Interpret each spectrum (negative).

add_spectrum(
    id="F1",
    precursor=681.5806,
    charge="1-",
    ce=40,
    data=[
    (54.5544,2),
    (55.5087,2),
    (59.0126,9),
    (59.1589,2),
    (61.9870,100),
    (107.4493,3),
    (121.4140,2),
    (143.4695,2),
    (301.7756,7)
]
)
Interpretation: Likely inorganic or metal-containing ion. This scan alone may not settle the call. tR 7.7 min.

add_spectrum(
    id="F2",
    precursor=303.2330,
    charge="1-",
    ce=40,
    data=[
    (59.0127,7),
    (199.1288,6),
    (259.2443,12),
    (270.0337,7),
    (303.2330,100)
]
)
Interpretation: Tentative composition C20H31O2-. Possibly formed in the source. tR 7.7 min.

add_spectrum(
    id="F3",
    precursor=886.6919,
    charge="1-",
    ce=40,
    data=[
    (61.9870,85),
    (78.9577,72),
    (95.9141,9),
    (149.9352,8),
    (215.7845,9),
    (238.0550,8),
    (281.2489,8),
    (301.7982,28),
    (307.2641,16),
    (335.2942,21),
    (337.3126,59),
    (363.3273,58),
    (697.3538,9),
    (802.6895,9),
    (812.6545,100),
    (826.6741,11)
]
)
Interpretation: The ion is C50H97NO9P-. tR 7.7 min.

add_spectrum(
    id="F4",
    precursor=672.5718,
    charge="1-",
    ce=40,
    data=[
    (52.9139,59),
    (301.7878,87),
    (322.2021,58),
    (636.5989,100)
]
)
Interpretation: Tentative composition C40H79ClNO4-. Another ion of the same compound would help confirm this. tR 7.7 min.

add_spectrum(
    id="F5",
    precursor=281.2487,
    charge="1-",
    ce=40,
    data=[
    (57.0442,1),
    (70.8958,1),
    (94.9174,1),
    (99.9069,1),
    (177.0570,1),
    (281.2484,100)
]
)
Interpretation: Tentative composition C18H33O2-. Possibly formed in the source. tR 7.7 min.

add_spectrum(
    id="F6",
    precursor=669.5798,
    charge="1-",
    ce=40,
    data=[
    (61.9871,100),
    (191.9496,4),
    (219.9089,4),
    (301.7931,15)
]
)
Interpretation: Likely inorganic or metal-containing ion. tR 7.7 min.

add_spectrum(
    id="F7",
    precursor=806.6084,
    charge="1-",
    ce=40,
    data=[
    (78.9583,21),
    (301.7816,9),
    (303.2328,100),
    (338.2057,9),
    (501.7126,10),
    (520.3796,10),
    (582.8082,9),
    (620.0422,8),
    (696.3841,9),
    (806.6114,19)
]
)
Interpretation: Tentative composition C47H85NO7P-. This scan alone may not settle the call. tR 7.7 min.
Peak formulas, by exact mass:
m/z 78.9583 O3P-
m/z 303.2328 C20H31O2-
m/z 806.6114 C47H85NO7P- (precursor)

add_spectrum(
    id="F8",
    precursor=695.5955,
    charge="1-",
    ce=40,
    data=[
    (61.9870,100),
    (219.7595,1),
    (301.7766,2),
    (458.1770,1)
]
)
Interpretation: Likely inorganic or metal-containing ion. tR 7.7 min.

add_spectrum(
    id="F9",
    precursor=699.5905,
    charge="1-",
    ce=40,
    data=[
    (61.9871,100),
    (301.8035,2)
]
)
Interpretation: Likely inorganic or metal-containing ion. This scan alone may not settle the call. tR 7.7 min.

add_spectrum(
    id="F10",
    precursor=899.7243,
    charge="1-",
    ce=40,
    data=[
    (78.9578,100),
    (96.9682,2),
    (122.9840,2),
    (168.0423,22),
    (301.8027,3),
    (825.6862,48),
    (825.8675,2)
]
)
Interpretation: The ion is C51H100N2O8P-. tR 7.8 min.

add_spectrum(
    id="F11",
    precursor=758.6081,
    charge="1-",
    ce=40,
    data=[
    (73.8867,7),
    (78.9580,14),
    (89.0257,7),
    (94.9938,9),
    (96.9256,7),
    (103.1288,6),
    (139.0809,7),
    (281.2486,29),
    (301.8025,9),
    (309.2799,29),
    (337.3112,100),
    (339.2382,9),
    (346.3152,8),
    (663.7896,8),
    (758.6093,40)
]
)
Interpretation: Likely the lipid PE O-38:1 (C43H86NO7P, [M-H]-). This scan alone may not settle the call. tR 7.8 min.
Peak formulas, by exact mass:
m/z 78.9580 O3P-
m/z 281.2486 C18H33O2-
m/z 309.2799 C20H37O2-
m/z 337.3112 C22H41O2-
m/z 758.6093 C43H85NO7P- (precursor)

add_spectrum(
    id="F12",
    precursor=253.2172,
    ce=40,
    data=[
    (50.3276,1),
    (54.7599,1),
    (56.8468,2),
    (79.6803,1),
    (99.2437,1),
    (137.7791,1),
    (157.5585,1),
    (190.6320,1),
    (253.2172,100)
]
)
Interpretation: Tentative composition C16H29O2-. This scan alone may not settle the call. tR 7.8 min.

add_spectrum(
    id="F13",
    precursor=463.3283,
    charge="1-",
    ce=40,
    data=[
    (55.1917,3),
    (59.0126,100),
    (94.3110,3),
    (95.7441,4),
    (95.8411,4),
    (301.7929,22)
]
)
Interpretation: Tentative composition C24H47O8-. This scan alone may not settle the call. tR 7.9 min.

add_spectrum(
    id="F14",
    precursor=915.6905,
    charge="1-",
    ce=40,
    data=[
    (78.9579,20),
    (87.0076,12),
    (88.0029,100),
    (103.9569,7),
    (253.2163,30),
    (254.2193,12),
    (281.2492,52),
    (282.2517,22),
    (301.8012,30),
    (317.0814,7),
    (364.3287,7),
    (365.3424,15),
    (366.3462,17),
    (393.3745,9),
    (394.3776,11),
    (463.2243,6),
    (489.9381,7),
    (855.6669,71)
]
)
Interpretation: The ion is C51H97NO10P-. The selected precursor is its M+1 isotope peak. tR 7.9 min.

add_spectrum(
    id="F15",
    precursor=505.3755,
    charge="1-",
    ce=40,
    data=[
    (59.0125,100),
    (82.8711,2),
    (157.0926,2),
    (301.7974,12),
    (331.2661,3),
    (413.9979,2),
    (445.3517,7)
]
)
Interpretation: Tentative composition C27H53O8-. This scan alone may not settle the call. tR 7.9 min.

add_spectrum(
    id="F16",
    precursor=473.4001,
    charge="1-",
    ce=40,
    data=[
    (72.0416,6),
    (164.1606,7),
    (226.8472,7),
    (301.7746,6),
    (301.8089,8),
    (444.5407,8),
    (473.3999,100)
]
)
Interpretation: Tentative composition C31H53O3-. This scan alone may not settle the call. tR 7.9 min.

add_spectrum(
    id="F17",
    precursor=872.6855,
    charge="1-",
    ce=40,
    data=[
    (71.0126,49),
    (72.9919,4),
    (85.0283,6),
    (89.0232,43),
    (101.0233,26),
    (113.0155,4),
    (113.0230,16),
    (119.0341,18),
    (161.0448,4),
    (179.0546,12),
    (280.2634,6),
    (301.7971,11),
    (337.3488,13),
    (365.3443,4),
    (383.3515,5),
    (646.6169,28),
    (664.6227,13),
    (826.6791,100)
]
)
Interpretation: The ion is C49H94NO11-. tR 7.9 min.

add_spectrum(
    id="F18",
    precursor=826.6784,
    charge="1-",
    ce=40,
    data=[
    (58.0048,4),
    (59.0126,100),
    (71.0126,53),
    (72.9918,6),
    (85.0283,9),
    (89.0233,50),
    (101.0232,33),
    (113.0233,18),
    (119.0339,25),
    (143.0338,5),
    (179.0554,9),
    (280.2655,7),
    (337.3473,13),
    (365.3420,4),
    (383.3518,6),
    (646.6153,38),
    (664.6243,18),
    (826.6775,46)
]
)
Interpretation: The ion is C48H92NO9-. Another ion of the same compound would help confirm this. tR 7.9 min.

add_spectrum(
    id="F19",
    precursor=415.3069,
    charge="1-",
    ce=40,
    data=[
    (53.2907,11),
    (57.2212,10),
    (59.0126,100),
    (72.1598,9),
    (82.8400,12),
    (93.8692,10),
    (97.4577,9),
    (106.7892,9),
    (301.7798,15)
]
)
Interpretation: Tentative composition C23H43O6-. tR 7.9 min.

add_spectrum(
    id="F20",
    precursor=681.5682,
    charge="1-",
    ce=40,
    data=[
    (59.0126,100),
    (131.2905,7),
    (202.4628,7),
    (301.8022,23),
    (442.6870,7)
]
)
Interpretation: The ion is C41H77O7-. tR 7.9 min.

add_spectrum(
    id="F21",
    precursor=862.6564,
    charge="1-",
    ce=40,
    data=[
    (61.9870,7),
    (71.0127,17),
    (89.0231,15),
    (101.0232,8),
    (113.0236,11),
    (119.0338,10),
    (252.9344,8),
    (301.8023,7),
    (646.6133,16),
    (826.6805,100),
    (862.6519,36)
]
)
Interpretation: Tentative composition C48H93ClNO9-. tR 7.9 min.

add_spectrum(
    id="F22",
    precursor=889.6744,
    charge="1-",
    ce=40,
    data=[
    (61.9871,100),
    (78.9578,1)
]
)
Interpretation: Tentative composition C49H95NO10P-. The selected precursor is its M+1 isotope peak. tR 7.9 min.

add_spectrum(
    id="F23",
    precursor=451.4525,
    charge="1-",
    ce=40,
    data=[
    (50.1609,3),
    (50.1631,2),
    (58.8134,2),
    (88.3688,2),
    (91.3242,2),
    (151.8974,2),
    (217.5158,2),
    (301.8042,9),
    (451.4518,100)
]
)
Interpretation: Tentative composition C30H59O2-. This scan alone may not settle the call. tR 7.9 min.

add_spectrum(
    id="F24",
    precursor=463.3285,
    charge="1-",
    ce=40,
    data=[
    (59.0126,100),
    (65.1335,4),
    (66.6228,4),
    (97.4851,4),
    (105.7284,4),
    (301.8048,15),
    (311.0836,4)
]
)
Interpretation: Tentative composition C24H47O8-. tR 7.9 min.

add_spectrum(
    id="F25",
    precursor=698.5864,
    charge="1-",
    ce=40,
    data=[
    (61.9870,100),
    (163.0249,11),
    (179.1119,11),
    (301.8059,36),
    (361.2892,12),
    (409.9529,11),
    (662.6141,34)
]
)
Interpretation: Tentative composition C42H81ClNO4-. Another ion of the same compound would help confirm this. tR 7.9 min.

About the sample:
Species: Homo sapiens; Rickettsia parkeri
Acquired on: Thermo Q Exactive HF hybrid Orbitrap
Preparation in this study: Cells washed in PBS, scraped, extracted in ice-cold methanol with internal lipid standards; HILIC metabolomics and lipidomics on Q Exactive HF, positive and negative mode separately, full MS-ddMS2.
Run details: treatment: Rickettsia parkeri infection; material: A549 cells; strain: A549; time: 4 days
Project: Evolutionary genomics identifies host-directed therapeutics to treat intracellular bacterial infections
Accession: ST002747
